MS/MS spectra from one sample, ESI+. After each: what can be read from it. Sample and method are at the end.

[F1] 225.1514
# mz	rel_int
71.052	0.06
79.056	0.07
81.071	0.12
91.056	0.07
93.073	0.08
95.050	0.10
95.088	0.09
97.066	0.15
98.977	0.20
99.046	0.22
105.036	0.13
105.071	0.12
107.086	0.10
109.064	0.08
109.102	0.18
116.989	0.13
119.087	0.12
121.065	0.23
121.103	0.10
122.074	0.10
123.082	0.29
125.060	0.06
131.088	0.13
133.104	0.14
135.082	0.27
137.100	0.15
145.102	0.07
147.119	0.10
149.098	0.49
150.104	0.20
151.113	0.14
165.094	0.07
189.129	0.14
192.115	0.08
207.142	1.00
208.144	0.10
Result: Ion C13H21O3+, likely [M+H]+ of C13H20O3; structure open. A better scan would help confirm this. Confidence 0.84. RT 3.6 min.
Peaks:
189.129: C13H17O+ (loss of 2 H2O)
151.113: C10H15O+ (loss of C3H6O2)
149.098: C10H13O+ (loss of C3H8O2)
147.119: C11H15+ (loss of C2H6O3)
145.102: C11H13+ (loss of C2H8O3)
135.082: C9H11O+ (loss of C4H10O2)
131.088: C10H11+ (loss of C3H10O3)
125.060: C7H9O2+
123.082: C8H11O+
121.103: C9H13+
121.065: C8H9O+
119.087: C9H11+
109.102: C8H13+
109.064: C7H9O+
107.086: C8H11+
105.071: C8H9+
99.046: C5H7O2+
97.066: C6H9O+
95.050: C6H7O+
91.056: C7H7+
81.071: C6H9+
79.056: C6H7+

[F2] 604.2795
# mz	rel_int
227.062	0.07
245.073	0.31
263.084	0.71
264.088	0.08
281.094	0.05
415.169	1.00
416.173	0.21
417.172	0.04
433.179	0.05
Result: Ion formula probably C30H39N5NaO7+. This ion alone may not settle the call. Confidence 0.64. RT 3.6 min.

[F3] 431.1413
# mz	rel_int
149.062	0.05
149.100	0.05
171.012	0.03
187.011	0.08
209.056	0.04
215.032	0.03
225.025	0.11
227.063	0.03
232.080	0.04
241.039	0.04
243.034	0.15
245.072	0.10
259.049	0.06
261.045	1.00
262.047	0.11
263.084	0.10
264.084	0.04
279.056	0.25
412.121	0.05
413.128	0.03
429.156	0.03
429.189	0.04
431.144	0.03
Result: Candidate ion formulas, none certain: C16H23N4O10+ 0.37. RT 3.6 min.

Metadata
Organism or sample type: Homo sapiens
Instrument: maXis
Preparation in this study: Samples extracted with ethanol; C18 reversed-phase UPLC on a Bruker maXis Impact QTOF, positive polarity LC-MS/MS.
Sample metadata: material: oral cavity swab; method: C18 RP-UPLC maXis Impact positive mode; clinical group: healthy late preterm infant
